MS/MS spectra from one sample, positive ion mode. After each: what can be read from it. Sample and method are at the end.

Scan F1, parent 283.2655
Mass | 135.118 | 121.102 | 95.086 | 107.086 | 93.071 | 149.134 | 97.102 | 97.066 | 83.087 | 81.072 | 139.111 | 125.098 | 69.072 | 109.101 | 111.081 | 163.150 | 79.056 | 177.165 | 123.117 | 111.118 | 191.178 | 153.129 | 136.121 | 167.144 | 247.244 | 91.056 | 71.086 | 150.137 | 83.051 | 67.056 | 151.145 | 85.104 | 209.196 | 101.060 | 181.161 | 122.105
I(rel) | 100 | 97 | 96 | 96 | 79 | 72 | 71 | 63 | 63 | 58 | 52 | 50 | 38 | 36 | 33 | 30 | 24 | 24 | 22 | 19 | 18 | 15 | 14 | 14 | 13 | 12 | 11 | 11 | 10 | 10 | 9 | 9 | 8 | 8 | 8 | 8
Losses from the precursor: 2 H2O to 247.244. Small ions: 123.117 C9H15+, 111.081 C7H11O+, 101.060 C5H9O2+, 97.102 C7H13+, 95.086 C7H11+, 71.086 C5H11+. Retention time: 7.7 min.

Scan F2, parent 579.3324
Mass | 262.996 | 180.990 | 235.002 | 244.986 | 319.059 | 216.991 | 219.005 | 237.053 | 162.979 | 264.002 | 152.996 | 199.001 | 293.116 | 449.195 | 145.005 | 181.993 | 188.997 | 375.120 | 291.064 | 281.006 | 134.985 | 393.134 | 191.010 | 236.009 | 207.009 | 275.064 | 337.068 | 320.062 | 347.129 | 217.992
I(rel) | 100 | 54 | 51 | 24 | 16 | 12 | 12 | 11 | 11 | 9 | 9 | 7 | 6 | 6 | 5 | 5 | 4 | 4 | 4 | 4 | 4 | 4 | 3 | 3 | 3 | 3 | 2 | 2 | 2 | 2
label | C8H8O8P+ | C4H6O6P+ | - | C8H6O7P+ | - | C7H6O6P+ | C7H8O6P+ | C8H14O6P+ | C4H4O5P+ | - | - | C4H8O7P+ | C12H22O6P+ | C20H34O9P+ | C5H6O3P+ | - | - | - | - | - | - | - | - | - | - | - | - | - | - | -
C28H52O10P+; most likely C28H51O10P as [M+H]+. No structure assigned. Retention time: 8.7 min.
Possible structures for C28H51O10P [M+H]+ (probability): 0.18 CCCCOC(=O)CC(C(=O)OCCCC)P(=O)(OCCCC)C(CC(=O)OCCCC)C(=O)OCCCC (in silico); 0.82 none of these

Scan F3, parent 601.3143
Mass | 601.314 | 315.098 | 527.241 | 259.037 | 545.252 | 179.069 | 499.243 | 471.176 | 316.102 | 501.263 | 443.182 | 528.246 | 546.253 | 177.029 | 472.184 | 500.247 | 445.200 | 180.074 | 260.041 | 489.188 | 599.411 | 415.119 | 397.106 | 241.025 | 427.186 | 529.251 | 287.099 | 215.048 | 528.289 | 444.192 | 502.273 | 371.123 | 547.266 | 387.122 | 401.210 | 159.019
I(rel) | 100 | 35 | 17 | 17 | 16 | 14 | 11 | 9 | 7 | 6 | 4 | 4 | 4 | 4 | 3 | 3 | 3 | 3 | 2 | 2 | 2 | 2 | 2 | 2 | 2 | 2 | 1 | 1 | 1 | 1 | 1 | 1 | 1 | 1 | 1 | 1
label | C28H51NaO10P+ (precursor) | - | C24H41NaO9P+ | - | C24H43NaO10P+ | C8H12NaO3+ | - | C20H33NaO9P+ | - | C25H42O8P+ | C19H33NaO8P+ | - | - | C4H11NaO4P+ | - | - | C21H34O8P+ | - | - | C20H35NaO10P+ | - | - | - | - | C19H33NaO7P+ | - | - | - | - | - | - | - | - | - | - | -
C28H51NaO10P+; most likely C28H51O10P as [M+Na]+. No structure assigned. Retention time: 8.7 min.

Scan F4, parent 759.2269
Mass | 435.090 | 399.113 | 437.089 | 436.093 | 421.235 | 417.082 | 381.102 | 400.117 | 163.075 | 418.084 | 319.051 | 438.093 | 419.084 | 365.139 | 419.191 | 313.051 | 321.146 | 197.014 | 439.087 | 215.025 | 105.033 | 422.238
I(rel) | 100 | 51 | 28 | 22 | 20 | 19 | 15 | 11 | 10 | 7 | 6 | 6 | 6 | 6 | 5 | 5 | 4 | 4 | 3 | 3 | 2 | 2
Candidate ion formulas, none certain: C32H43N2O17S+ (100% of fragment height). Retention time: 7.3 min.

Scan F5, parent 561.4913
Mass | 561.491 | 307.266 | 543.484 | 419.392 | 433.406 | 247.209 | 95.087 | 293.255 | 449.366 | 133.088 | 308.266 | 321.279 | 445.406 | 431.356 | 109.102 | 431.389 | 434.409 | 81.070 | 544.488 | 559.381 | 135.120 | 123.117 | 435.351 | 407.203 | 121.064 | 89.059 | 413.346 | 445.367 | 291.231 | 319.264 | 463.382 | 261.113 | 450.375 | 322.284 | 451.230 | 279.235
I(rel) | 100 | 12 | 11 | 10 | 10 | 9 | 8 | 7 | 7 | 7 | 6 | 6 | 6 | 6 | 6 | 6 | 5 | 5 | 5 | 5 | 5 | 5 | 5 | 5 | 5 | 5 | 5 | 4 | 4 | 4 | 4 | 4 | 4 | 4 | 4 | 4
The ion is C36H65O4+. This scan alone may not settle the call. Retention time: 7.4 min.

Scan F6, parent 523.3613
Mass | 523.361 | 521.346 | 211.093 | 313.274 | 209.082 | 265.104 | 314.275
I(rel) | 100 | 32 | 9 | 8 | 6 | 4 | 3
The ion is C28H52NaO7+. Retention time: 9.0 min.

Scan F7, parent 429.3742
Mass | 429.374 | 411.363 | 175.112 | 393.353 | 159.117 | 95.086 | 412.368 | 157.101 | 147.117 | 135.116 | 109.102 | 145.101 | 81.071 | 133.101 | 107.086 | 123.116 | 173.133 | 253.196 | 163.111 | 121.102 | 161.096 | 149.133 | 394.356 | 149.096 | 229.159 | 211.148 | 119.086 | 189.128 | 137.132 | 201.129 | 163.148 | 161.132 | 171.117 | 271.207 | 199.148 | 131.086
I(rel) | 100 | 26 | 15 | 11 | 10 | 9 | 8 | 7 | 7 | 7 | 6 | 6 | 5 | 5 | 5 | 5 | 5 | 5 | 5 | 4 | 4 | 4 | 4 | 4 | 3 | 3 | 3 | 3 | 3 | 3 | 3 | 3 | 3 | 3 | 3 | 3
label | C29H49O2+ (precursor) | C29H47O+ | C12H15O+ | C29H45+ | C12H15+ | C7H11+ | - | C12H13+ | C11H15+ | C10H15+ | C8H13+ | C11H13+ | C6H9+ | C10H13+ | C8H11+ | C9H15+ | C13H17+ | - | C11H15O+ | C9H13+ | C11H13O+ | C11H17+ | - | C10H13O+ | C16H21O+ | C16H19+ | C9H11+ | C13H17O+ | C10H17+ | - | C12H19+ | C12H17+ | C13H15+ | C19H27O+ | C15H19+ | C10H11+
[M+H]+ of C29H48O2; a weak lead is CCC(CCC(C)C1CCC2C3C(=O)C=C4CC(O)CCC4(C)C3CCC12C)C(C)C or something close to it. Likely class: Steroids and steroid derivatives. Retention time: 9.9 min.
Possible structures for C29H48O2 [M+H]+ (probability): 0.24 CCC(CCC(C)C1CCC2C3C(=O)C=C4CC(O)CCC4(C)C3CCC12C)C(C)C; 0.10 6alpha-hydroxystigmast-4-en-3-one, CCC(CCC(C)C1CCC2C3CC(O)C4=CC(=O)CCC4(C)C3CCC12C)C(C)C; 0.05 CCC(CCC(C)C1CCC2C3C(C=O)=C4CC(O)CCC4(C)C3CCC12C)C(C)C; 0.61 none of these

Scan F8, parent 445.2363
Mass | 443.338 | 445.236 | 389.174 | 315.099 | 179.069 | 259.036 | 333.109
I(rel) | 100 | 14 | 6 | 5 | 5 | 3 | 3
Tentative composition C20H39NaO7P+. Much of the strong signal is not assigned to this ion. Retention time: 8.0 min.

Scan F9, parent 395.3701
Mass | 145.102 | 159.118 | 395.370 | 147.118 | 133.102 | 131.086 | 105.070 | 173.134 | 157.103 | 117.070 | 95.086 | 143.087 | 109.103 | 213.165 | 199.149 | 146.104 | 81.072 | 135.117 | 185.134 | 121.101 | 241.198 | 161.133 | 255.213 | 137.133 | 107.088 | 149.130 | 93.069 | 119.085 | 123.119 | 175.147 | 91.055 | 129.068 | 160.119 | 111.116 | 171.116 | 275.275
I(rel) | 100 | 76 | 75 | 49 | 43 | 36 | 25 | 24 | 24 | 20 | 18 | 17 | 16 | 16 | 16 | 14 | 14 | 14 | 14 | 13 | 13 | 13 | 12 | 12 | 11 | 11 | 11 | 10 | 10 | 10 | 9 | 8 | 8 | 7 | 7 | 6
label | C11H13+ | C12H15+ | C29H47+ (precursor) | C11H15+ | C10H13+ | C10H11+ | C8H9+ | - | - | C9H9+ | C7H11+ | C11H11+ | - | C16H21+ | C15H19+ | - | - | C10H15+ | - | C9H13+ | - | C12H17+ | - | C10H17+ | - | - | C7H9+ | C9H11+ | - | C13H19+ | C7H7+ | - | - | C8H15+ | - | C20H35+
C29H47+; most likely C29H50O2 as [M+H-2H2O]+. No structure assigned. Likely class: Steroids and steroid derivatives. Retention time: 8.2 min.
Possible structures for C29H50O2 [M+H-2H2O]+ (probability): 0.11 Ikshusterol, CCC(CCC(C)C1CCC2C3C(O)C=C4CC(O)CCC4(C)C3CCC12C)C(C)C; 0.89 none of these

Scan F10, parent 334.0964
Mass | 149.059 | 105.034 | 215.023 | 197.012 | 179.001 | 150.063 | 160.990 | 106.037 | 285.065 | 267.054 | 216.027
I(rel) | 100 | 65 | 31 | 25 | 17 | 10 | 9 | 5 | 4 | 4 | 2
Candidate ion formulas, none certain: C15H17N3O4P+ (92% of fragment height). Retention time: 6.5 min.

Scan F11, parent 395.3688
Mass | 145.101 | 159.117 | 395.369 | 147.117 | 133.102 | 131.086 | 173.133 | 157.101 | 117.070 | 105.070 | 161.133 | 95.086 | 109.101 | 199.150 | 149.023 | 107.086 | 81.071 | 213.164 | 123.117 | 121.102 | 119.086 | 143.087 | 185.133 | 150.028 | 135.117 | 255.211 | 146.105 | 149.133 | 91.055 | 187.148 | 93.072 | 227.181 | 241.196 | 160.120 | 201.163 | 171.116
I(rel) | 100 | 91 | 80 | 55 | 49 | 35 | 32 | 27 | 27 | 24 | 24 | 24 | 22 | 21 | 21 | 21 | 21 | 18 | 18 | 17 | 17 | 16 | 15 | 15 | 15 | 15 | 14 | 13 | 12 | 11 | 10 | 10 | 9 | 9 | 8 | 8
label | C11H13+ | C12H15+ | C29H47+ (precursor) | C11H15+ | C10H13+ | C10H11+ | C13H17+ | C12H13+ | C9H9+ | C8H9+ | C12H17+ | C7H11+ | C8H13+ | - | - | C8H11+ | C6H9+ | C16H21+ | C9H15+ | C9H13+ | C9H11+ | - | C14H17+ | - | C10H15+ | C19H27+ | - | C11H17+ | - | C14H19+ | - | C17H23+ | C18H25+ | - | - | C13H15+
Tentative composition C29H47+. Likely class: Steroids and steroid derivatives. Retention time: 9.7 min.
Possible structures (probability): 0.19 Ikshusterol, CCC(CCC(C)C1CCC2C3C(O)C=C4CC(O)CCC4(C)C3CCC12C)C(C)C as [M+H-2H2O]+; 0.04 Stigmast-4-ene-3,6-diol, CCC(CCC(C)C1CCC2C3CC(O)C4=CC(O)CCC4(C)C3CCC12C)C(C)C as [M+H-2H2O]+; 0.04 CCC(CCC(C)C1CCC2C3C=CC4=CC=CCC4(C)C3CCC12C)C(C)C as [M+H]+; 0.73 none of these

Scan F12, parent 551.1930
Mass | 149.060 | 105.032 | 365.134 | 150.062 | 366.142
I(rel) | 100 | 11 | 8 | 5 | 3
label | C9H9O2+ | - | - | - | -
C30H31O10+; most likely C30H30O10 as [M+H]+. No structure assigned. Likely class: Benzene and substituted derivatives. This scan alone may not settle the call. Retention time: 7.2 min.
Possible structures for C30H30O10 [M+H]+ (probability): 0.19 O=C(OCCOCCOC(=O)c1ccccc1C(=O)OCCOCCOC(=O)c1ccccc1)c1ccccc1 (in silico); 0.81 none of these

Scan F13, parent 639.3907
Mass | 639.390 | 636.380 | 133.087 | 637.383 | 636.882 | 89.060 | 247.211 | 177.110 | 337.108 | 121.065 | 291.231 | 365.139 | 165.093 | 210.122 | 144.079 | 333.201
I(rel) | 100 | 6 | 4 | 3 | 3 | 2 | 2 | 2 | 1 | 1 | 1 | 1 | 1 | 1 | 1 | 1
Small ions: 133.087 C6H13O3+, 121.065 C8H9O+, 89.060 C4H9O2+. Often a marker: 133.087 (polyethylene glycol unit), 89.060 (polyethylene glycol unit); isomers are possible. Retention time: 7.5 min.

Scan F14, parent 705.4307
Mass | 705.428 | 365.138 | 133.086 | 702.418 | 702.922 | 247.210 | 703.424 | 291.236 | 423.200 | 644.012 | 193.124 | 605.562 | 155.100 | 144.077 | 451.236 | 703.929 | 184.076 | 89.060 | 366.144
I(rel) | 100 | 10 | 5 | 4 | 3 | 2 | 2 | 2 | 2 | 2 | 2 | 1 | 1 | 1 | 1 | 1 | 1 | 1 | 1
Small ions: 144.077 C5H10N3O2+, 133.086 C6H13O3+, 89.060 C4H9O2+. Often a marker: 133.086 (polyethylene glycol unit); isomers are possible. Retention time: 7.4 min.

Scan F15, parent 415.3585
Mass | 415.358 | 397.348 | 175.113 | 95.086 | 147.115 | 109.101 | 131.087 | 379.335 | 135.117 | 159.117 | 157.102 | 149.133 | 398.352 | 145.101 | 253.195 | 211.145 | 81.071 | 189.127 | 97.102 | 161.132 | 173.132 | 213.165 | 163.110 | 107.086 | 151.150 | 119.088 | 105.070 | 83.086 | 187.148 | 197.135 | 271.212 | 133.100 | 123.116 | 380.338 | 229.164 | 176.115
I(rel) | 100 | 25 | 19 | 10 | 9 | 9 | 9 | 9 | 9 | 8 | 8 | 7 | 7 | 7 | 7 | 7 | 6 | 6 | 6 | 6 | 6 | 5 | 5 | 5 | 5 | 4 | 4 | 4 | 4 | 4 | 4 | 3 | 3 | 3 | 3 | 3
label | C28H47O2+ (precursor) | C28H45O+ | C12H15O+ | C7H11+ | - | C8H13+ | - | C28H43+ | C10H15+ | C12H15+ | C12H13+ | C11H17+ | - | C11H13+ | - | - | - | C13H17O+ | C7H13+ | C12H17+ | C13H17+ | C16H21+ | - | C8H11+ | - | - | C8H9+ | C6H11+ | C14H19+ | - | - | - | - | - | - | -
C28H47O2+; most likely C28H46O2 as [M+H]+. No structure assigned. Likely class: Steroids and steroid derivatives. Retention time: 9.6 min.
Possible structures for C28H46O2 [M+H]+ (probability): 0.12 7-Ketocampesterol, CC(C)C(C)CCC(C)C1CCC2C3C(=O)C=C4CC(O)CCC4(C)C3CCC12C; 0.10 CC(C)C(C)CCC(C)C1CCC2C3C(C=O)=C4CC(O)CCC4(C)C3CCC12C; 0.04 5a-Campestan-3,6-dion, CC(C)C(C)CCC(C)C1CCC2C3CC(=O)C4CC(=O)CCC4(C)C3CCC12C; 0.04 CCC(CCCC1CCC2C3C(=O)C=C4CC(O)CCC4(C)C3CCC12C)C(C)C; 0.03 CC(CCCC(C)(C)C)C1CCC2C3C(=O)C=C4CC(O)CCC4(C)C3CCC12C; 0.67 none of these

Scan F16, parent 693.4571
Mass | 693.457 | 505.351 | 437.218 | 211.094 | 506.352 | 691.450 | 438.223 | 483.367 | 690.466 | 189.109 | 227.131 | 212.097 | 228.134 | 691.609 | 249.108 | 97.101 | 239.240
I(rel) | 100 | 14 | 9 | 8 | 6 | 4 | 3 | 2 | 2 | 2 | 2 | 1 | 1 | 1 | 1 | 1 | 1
Tentative composition C37H66NaO10+. This scan alone may not settle the call. Retention time: 9.5 min.

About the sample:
Source: Homo sapiens
Instrument: maXis
Preparation in this study: Standard methanol extraction of feces; C18 reversed-phase UHPLC; Bruker maXis Impact Q-TOF, positive mode LC-MS/MS.
Study design: Untargeted LC-MS/MS metabolomics of human fecal samples extracted with methanol.
Extract: methanol
Material: feces
Method: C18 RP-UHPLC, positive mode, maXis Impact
Data set: DDW fecal samples
Keywords: human, fecal
